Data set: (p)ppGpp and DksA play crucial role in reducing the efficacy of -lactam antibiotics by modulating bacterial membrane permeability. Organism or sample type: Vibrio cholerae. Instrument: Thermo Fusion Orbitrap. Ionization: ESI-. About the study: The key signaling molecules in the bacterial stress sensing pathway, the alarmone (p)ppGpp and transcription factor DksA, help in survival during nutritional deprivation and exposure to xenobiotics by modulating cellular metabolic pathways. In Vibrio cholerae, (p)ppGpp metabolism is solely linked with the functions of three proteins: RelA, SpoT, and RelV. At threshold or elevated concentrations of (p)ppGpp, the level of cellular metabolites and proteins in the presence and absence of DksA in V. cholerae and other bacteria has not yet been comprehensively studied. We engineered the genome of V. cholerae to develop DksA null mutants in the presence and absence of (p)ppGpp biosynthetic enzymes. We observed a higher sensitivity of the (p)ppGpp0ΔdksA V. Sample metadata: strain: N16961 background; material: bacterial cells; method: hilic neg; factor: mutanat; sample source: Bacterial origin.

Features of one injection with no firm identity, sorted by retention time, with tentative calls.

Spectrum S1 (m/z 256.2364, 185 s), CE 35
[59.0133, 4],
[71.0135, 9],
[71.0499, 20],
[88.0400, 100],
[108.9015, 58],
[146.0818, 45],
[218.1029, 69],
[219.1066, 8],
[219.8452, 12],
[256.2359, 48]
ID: Composition C16H31O2-; not identified further. What was isolated is the M+1 isotope of that ion. The spectrum may be mixed.

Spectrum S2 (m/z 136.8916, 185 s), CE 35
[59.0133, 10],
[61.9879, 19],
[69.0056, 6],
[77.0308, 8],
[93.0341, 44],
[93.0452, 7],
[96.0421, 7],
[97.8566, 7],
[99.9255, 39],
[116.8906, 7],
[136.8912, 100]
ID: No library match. Formula: undetermined.

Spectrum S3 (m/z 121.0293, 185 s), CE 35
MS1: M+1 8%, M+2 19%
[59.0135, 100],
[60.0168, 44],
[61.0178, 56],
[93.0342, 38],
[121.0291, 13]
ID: Likely formula C7H6O2 ([M-H]-, ion C7H5O2-).

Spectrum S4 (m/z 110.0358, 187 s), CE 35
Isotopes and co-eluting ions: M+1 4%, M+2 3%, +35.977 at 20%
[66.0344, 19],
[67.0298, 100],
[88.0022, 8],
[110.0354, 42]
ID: Likely formula C4H5N3O ([M-H]-, ion C4H4N3O-). A better scan would help confirm this.
Peak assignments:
m/z 110.0354 C4H4N3O- precursor
m/z 67.0298 C3H3N2- (HNCO lost)
Ranked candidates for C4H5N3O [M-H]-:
Cytosine, N=c1ccnc(O)[nH]1: 0.10
none of these: 0.90

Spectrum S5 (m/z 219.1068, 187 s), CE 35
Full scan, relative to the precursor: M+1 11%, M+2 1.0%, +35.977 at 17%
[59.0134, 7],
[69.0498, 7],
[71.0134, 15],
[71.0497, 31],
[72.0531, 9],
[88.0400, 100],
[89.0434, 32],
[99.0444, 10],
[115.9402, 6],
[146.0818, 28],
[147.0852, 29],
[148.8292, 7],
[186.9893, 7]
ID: [M-H]- of C9H17NO5; best candidate, uncertain: pantothenic acid, CC(C)(CO)C(O)C(=O)NCCC(=O)O. What was isolated is the M+1 isotope of that ion.

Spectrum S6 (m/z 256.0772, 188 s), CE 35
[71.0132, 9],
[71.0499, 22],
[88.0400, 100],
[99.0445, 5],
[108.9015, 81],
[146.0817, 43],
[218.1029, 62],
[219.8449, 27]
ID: [M+Cl]- of C9H17NO5; best candidate, uncertain: pantothenic acid, CC(C)(CO)C(O)C(=O)NCCC(=O)O. What was isolated is the M+2 isotope of that ion. The spectrum may be mixed.

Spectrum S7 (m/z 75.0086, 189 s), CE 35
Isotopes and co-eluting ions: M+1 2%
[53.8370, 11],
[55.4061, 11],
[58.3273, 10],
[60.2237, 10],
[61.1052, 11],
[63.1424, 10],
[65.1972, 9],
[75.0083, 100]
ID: Tentative composition C2H3O3-. A better scan would help confirm this.

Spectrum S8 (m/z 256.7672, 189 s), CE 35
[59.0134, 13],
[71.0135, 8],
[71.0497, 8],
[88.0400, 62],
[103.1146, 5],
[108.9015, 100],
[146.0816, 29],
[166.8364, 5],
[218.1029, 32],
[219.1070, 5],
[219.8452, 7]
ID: Reads as inorganic or metal-containing ion. A better scan would help confirm this. The spectrum may be mixed.

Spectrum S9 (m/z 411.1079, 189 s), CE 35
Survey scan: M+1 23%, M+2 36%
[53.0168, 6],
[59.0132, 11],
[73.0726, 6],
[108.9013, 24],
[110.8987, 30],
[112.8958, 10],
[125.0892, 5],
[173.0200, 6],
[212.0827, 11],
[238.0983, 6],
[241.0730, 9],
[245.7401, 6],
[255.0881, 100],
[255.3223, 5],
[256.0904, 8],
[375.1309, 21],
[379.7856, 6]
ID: [M+Cl]- of C17H20N4O6, probably Riboflavin, Cc1cc2nc3c(=O)[nH]c(=O)nc-3n(CC(O)C(O)C(O)CO)c2cc1C. Class: Pteridines and derivatives. A better scan would help confirm this.
Peak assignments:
m/z 255.0881 C13H11N4O2- from *Cn1c2nc(=O)[nH]c(=O)c-2nc2cc(C)c(C)cc21
m/z 241.0730 C12H9N4O2- from *n1c2nc(=O)[nH]c(=O)c-2nc2cc(C)c(C)cc21
m/z 238.0983 C14H12N3O-
m/z 212.0827 C12H10N3O-
m/z 173.0200 C5H5N2O5-
m/z 59.0132 C2H3O2-
Ranked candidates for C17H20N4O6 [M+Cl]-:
Riboflavin, Cc1cc2nc3c(=O)[nH]c(=O)nc-3n(CC(O)C(O)C(O)CO)c2cc1C: 0.81
Cc1ccc2c(nc3c(=O)[nH]c(=O)nc-3n2CC(O)C(O)C(O)CO)c1C: 0.12
none of these: 0.07

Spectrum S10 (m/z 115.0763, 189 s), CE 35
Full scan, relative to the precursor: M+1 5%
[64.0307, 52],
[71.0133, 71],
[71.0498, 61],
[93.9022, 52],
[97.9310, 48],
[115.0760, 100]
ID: Tentative composition C6H11O2-. A better scan would help confirm this.
Peak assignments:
m/z 115.0760 C6H11O2- precursor
m/z 71.0498 C4H7O- (C2H4O lost)
m/z 71.0133 C3H3O2- (C3H8 lost)
m/z 64.0307 C5H4-•

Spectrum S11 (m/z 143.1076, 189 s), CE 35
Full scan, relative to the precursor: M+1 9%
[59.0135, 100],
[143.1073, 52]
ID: Likely formula C8H16O2 ([M-H]-, ion C8H15O2-). A better scan would help confirm this.
Peak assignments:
m/z 143.1073 C8H15O2- precursor
m/z 59.0135 C2H3O2- (C6H12 lost)
Ranked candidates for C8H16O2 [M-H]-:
Hexyl acetate, CCCCCCOC(C)=O: 0.22
none of these: 0.78

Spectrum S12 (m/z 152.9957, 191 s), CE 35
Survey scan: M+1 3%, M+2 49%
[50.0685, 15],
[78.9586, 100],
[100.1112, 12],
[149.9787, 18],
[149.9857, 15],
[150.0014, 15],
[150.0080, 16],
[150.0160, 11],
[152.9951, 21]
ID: Composition C3H6O5P-; not identified further. A better scan would help confirm this.

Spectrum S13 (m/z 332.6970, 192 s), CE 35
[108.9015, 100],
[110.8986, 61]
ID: Reads as inorganic or metal-containing ion.

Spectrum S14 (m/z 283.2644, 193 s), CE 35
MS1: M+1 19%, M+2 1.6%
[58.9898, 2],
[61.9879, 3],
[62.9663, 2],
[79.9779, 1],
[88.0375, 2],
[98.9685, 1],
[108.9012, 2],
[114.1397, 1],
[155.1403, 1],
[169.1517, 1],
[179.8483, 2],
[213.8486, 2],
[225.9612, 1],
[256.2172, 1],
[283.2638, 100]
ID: Tentative composition C18H35O2-. A better scan would help confirm this.

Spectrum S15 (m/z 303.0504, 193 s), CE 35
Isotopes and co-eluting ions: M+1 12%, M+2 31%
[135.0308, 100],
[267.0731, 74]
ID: [M+Cl]- of C10H12N4O5, probably Inosine, O=c1nc[nH]c2c1ncn2C1OC(CO)C(O)C1O.
Peak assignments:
m/z 267.0731 C10H11N4O5- (HCl lost)
m/z 135.0308 C5H3N4O- from *n1cnc2c(=O)nc[nH]c21
Ranked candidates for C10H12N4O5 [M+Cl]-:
Inosine, O=c1nc[nH]c2c1ncn2C1OC(CO)C(O)C1O: 0.78
none of these: 0.22

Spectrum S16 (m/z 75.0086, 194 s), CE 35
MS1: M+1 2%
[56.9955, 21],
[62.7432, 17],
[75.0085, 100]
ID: Composition C2H3O3-; not identified further. Possibly formed in the source.

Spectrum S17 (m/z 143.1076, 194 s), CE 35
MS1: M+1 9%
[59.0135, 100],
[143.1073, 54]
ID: Likely formula C8H16O2 ([M-H]-, ion C8H15O2-). A better scan would help confirm this.
Peak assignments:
m/z 143.1073 C8H15O2- precursor
m/z 59.0135 C2H3O2- (C6H12 lost)
Ranked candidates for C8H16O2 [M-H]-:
Hexyl acetate, CCCCCCOC(C)=O: 0.23
none of these: 0.77

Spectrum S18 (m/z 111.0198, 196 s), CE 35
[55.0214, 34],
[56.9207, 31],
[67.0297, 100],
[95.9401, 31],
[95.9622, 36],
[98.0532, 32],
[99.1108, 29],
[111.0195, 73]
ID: Tentative composition C4H3N2O2-. A better scan would help confirm this. The spectrum may be mixed.

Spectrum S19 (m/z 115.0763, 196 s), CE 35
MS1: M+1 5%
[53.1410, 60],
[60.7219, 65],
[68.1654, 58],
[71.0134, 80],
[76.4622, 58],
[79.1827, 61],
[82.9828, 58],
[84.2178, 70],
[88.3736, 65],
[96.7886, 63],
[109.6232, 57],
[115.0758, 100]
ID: Composition C6H11O2-; not identified further. A better scan would help confirm this. Some main peaks are unassigned, so the spectrum may be mixed.

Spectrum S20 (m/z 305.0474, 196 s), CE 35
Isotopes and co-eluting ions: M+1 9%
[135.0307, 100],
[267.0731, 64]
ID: Likely formula C10H13ClN4O5 ([M-H]-, ion C10H12ClN4O5-). What was isolated is the M+2 isotope of that ion.

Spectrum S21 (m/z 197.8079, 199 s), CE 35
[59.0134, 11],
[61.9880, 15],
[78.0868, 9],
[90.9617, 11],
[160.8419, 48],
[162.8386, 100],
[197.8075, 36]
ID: Reads as inorganic or metal-containing ion. A better scan would help confirm this.

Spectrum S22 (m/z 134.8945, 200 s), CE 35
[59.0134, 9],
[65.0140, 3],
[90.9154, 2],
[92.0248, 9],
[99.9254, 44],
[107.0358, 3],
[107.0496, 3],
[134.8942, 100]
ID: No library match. Formula: undetermined.
